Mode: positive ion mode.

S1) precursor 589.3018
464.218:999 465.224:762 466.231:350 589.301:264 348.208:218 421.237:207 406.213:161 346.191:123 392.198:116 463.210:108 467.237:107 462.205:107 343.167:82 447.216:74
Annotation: Likely formula C33H40N4O6 ([M+H]+, ion C33H41N4O6+). Retention time: 307 s.
Peak formulas, by exact mass: 589.301 = C33H41N4O6+ (precursor); 467.237 = C30H31N2O3+; 464.218 = C26H30N3O5+; 463.210 = C26H29N3O5+•; 462.205 = C26H28N3O5+; 406.213 = C24H28N3O3+; 392.198 = C23H26N3O3+; 348.208 = C22H26N3O+; 346.191 = C19H26N2O4+•; 343.167 = C19H23N2O4+
Ranked candidates for C33H40N4O6 [M+H]+: CC=C1C(=CC2=NC(=Cc3[nH]c(CC4NC(=O)C(CC)=C4C)c(C)c3CCC(=O)O)C(CCC(=O)O)=C2C)NC(=O)C1C (in silico): 0.13; not listed: 0.87

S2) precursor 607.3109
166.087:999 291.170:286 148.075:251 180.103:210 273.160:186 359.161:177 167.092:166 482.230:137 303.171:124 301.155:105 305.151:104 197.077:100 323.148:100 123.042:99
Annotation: Ion formula probably C33H43N4O7+. Retention time: 314 s.
Peak formulas, by exact mass: 482.230 = C26H32N3O6+; 359.161 = C19H23N2O5+; 323.148 = C15H21N3O5+•; 305.151 = C16H21N2O4+; 303.171 = C17H23N2O3+; 301.155 = C17H21N2O3+; 291.170 = C16H23N2O3+; 273.160 = C16H21N2O2+; 180.103 = C10H14NO2+; 166.087 = C9H12NO2+

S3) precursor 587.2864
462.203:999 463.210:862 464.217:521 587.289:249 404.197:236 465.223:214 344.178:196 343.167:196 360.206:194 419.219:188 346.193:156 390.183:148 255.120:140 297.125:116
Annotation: Likely formula C33H38N4O6 ([M+H]+, ion C33H39N4O6+). Likely class: Tetrapyrroles and derivatives. Retention time: 315 s.
Peak formulas, by exact mass: 587.289 = C33H39N4O6+ (precursor); 462.203 = C26H28N3O5+; 419.219 = C22H31N2O6+; 404.197 = C24H26N3O3+; 390.183 = C23H24N3O3+; 360.206 = C20H28N2O4+•; 346.193 = C22H24N3O+; 344.178 = C22H22N3O+; 343.167 = C19H23N2O4+; 297.125 = C17H17N2O3+
Ranked candidates for C33H38N4O6 [M+H]+: C=CC1=C(C)C(=O)NC1=CC1=NC(=Cc2[nH]c(CC3NC(=O)C(CC)=C3C)c(C)c2CCC(=O)O)C(CCC(=O)O)=C1C (in silico): 0.12; not listed: 0.88

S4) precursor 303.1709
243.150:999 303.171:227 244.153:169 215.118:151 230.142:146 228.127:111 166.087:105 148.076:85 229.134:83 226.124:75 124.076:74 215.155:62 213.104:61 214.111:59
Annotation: [M+H]+ of C17H22N2O3; a weak lead is CCC1=C(C)C(=O)NC1=Cc1[nH]c(C)c(CCC(=O)O)c1C or something close to it. Likely class: Tetrapyrroles and derivatives. Retention time: 317 s.
Peak formulas, by exact mass: 303.171 = C17H23N2O3+ (precursor); 243.150 = C15H19N2O+; 230.142 = C14H18N2O+•; 229.134 = C14H17N2O+; 228.127 = C14H16N2O+•; 226.124 = C15H16NO+; 215.155 = C14H19N2+; 215.118 = C13H15N2O+; 213.104 = C13H13N2O+; 166.087 = C9H12NO2+; 148.076 = C9H10NO+; 124.076 = C7H10NO+
Ranked candidates for C17H22N2O3 [M+H]+: CCC1=C(C)C(=O)NC1=Cc1[nH]c(C)c(CCC(=O)O)c1C: 0.10; CCC1=C(CC)C(=Cc2[nH]cc(CCC(=O)O)c2C)NC1=O: 0.04; CCC1=C(C)C(=O)NC1=Cc1cc(C)c(CCCC(=O)O)[nH]1: 0.03; not listed: 0.83

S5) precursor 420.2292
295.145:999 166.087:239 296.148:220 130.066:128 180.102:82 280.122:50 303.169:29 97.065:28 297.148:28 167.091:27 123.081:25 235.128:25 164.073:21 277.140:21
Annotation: Ion formula probably C25H30N3O3+. Retention time: 334 s.
Peak formulas, by exact mass: 295.145 = C18H19N2O2+; 166.087 = C9H12NO2+; 130.066 = C9H8N+

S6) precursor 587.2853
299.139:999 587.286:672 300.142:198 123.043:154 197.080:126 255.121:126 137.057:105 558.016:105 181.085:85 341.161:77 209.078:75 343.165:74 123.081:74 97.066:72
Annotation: Ion formula probably C33H39N4O6+. A better scan would help confirm this. Retention time: 341 s.
Peak formulas, by exact mass: 587.286 = C33H39N4O6+ (precursor); 343.165 = C14H23N4O6+; 341.161 = C18H21N4O3+; 299.139 = C17H19N2O3+; 97.066 = C6H9O+
Ranked candidates for C33H38N4O6 [M+H]+: CC=C1C(=Cc2[nH]c(C=c3[nH]c(=CC4=NC(=O)C(CC)=C4C)c(C)c3CCC(=O)O)c(CCC(=O)O)c2C)N=C(O)C1C: 0.11; C=Cc1c(CC2=NC(=O)C(CCC(=O)O)=C2C)[nH]c(Cc2[nH]c(CC3=NC(=O)C(CCC(=O)O)=C3C)c(C)c2CC)c1C: 0.04; not listed: 0.85

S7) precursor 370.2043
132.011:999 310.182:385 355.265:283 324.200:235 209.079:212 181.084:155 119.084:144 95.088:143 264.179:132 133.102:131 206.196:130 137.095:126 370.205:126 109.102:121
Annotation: Ion formula probably C19H32NO4S+. Retention time: 345 s.

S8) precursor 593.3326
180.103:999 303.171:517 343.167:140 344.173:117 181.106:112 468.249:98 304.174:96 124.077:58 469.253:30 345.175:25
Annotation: Tentatively Urobilinogen, CCC1=C(C)C(Cc2[nH]c(Cc3[nH]c(CC4NC(=O)C(C)=C4CC)c(C)c3CCC(=O)O)c(CCC(=O)O)c2C)NC1=O (C33H44N4O6, [M+H]+). Likely class: Tetrapyrroles and derivatives. Retention time: 346 s.
Peak formulas, by exact mass: 468.249 = C26H34N3O5+; 344.173 = C19H24N2O4+•; 343.167 = C19H23N2O4+; 303.171 = C17H23N2O3+; 180.103 = C10H14NO2+; 124.077 = C7H10NO+
Ranked candidates for C33H44N4O6 [M+H]+: Urobilinogen, CCC1=C(C)C(Cc2[nH]c(Cc3[nH]c(CC4NC(=O)C(C)=C4CC)c(C)c3CCC(=O)O)c(CCC(=O)O)c2C)NC1=O: 0.65; CCC1=C(C)C(Cc2[nH]c(Cc3[nH]c(CC4NC(=O)C(CC)=C4C)c(C)c3CCC(=O)O)c(CCC(=O)O)c2C)NC1=O: 0.06; not listed: 0.29

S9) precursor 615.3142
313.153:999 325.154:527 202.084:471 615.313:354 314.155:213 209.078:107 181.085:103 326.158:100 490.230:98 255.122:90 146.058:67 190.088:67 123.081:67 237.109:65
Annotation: Tentatively Urobilinogen, CCC1=C(C)C(Cc2[nH]c(Cc3[nH]c(CC4NC(=O)C(C)=C4CC)c(C)c3CCC(=O)O)c(CCC(=O)O)c2C)NC1=O (C33H44N4O6, [M+Na]+). Retention time: 347 s.
Peak formulas, by exact mass: 615.313 = C33H44N4NaO6+ (precursor); 190.088 = C11H12NO2+; 146.058 = C7H9NNaO+
Ranked candidates for C33H44N4O6 [M+Na]+: Urobilinogen, CCC1=C(C)C(Cc2[nH]c(Cc3[nH]c(CC4NC(=O)C(C)=C4CC)c(C)c3CCC(=O)O)c(CCC(=O)O)c2C)NC1=O: 0.51; CCC1=C(C)C(Cc2[nH]c(Cc3[nH]c(CC4NC(=O)C(CC)=C4C)c(C)c3CCC(=O)O)c(CCC(=O)O)c2C)NC1=O: 0.16; not listed: 0.33

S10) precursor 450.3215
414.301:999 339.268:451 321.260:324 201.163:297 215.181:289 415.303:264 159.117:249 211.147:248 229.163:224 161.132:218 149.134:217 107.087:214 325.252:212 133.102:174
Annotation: [M+H]+ of C26H43NO5, probably Glycoursodeoxycholic acid, CC(CCC(=O)NCC(=O)O)C1CCC2C3C(O)CC4CC(O)CCC4(C)C3CCC12C. Likely class: Steroids and steroid derivatives. Retention time: 354 s.
Peak formulas, by exact mass: 414.301 = C26H40NO3+; 339.268 = C24H35O+; 321.260 = C24H33+; 215.181 = C16H23+; 159.117 = C12H15+; 133.102 = C10H13+; 107.087 = C8H11+
Ranked candidates for C26H43NO5 [M+H]+: Glycoursodeoxycholic acid, CC(CCC(=O)NCC(=O)O)C1CCC2C3C(O)CC4CC(O)CCC4(C)C3CCC12C: 0.80; glycodeoxycholic acid, CC(CCC(=O)NCC(=O)O)C1CCC2C3CCC4CC(O)CCC4(C)C3CC(O)C12C: 0.03; not listed: 0.17

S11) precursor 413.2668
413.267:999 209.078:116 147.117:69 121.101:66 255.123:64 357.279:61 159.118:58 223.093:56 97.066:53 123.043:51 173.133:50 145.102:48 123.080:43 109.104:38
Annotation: Ion formula probably C24H38NaO4+. Retention time: 358 s.
Peak formulas, by exact mass: 413.267 = C24H38NaO4+ (precursor); 173.133 = C13H17+; 159.118 = C12H15+; 147.117 = C11H15+; 145.102 = C11H13+; 97.066 = C6H9O+
Ranked candidates for C24H38O4 [M+Na]+: Apocholic acid, CC(CCC(=O)O)C1CCC2=C3CCC4CC(O)CCC4(C)C3CC(O)C21C: 0.11; not listed: 0.89

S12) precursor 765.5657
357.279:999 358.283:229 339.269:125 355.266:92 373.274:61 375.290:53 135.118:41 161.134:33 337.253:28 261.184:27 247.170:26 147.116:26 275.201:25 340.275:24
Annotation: Ion formula probably C48H77O7+. A better scan would help confirm this. Retention time: 367 s.
Peak formulas, by exact mass: 375.290 = C24H39O3+; 373.274 = C24H37O3+; 357.279 = C24H37O2+; 355.266 = C24H35O2+; 339.269 = C24H35O+; 135.118 = C10H15+

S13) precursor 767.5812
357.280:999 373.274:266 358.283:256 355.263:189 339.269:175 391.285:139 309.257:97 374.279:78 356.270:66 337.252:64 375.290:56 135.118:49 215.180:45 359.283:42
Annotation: [M+H]+ of C48H78O7; a weak lead is CC(CCC(=O)OC1CCC2(C)C(C1)CC(O)C1C2CCC2(C)C(C(C)CCC(=O)O)CCC12)C1CCC2C3C(O)CC4CC(O)CCC4(C)C3CCC12C or something close to it. Likely class: Steroids and steroid derivatives. Retention time: 368 s.
Peak formulas, by exact mass: 391.285 = C24H39O4+; 375.290 = C24H39O3+; 373.274 = C24H37O3+; 357.280 = C24H37O2+; 339.269 = C24H35O+; 337.252 = C24H33O+; 215.180 = C16H23+; 135.118 = C10H15+
Ranked candidates for C48H78O7 [M+H]+: CC(CCC(=O)OC1CCC2(C)C(CCC3C2CC(O)C2(C)C(C(C)CCC(=O)O)CCC32)C1)C1CCC2C3CCC4CC(O)CCC4(C)C3CC(O)C12C: 0.10; CC(CCC(=O)OC1CCC2(C)C(C1)CC(O)C1C2CCC2(C)C(C(C)CCC(=O)O)CCC12)C1CCC2C3C(O)CC4CC(O)CCC4(C)C3CCC12C: 0.10; CC(CCC(=O)O)C1CCC2C3C(O)CC4CC(OC(=O)CCC(C)C5CCC6C7CCC8CC(O)CCC8(C)C7CC(O)C56C)CCC4(C)C3CCC12C: 0.04; CC(CCC(=O)OC1CCC2(C)C(CCC3C2CC(O)C2(C)C(C(C)CCC(=O)O)CCC32)C1)C1CCC2C3C(O)CC4CC(O)CCC4(C)C3CCC12C: 0.03; not listed: 0.73

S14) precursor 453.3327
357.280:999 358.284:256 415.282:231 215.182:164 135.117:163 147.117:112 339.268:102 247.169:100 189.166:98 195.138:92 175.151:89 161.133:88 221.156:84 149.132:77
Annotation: Small ions: 161.133 C12H17+, 147.117 C11H15+, 135.117 C10H15+. Ranked ion formulas (unconfirmed): C25H45N2O5+ (score 0.49, explains 73%). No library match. Retention time: 391 s.

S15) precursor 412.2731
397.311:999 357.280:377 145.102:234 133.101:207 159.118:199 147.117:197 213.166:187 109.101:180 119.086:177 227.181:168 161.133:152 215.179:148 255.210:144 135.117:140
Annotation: Small ions: 161.133 C12H17+, 159.118 C12H15+, 147.117 C11H15+, 145.102 C11H13+, 135.117 C10H15+, 133.101 C10H13+, 119.086 C9H11+, 109.101 C8H13+. No formula scored well. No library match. Retention time: 394 s.

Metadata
Study organism: Homo sapiens
Mass spectrometer: maXis
Run details: method: C18 RP-UHPLC, positive polarity, Bruker maXis Impact; extract: ethanol
Dataset: CIAO C18-LC-MS/MS Positive Polarity
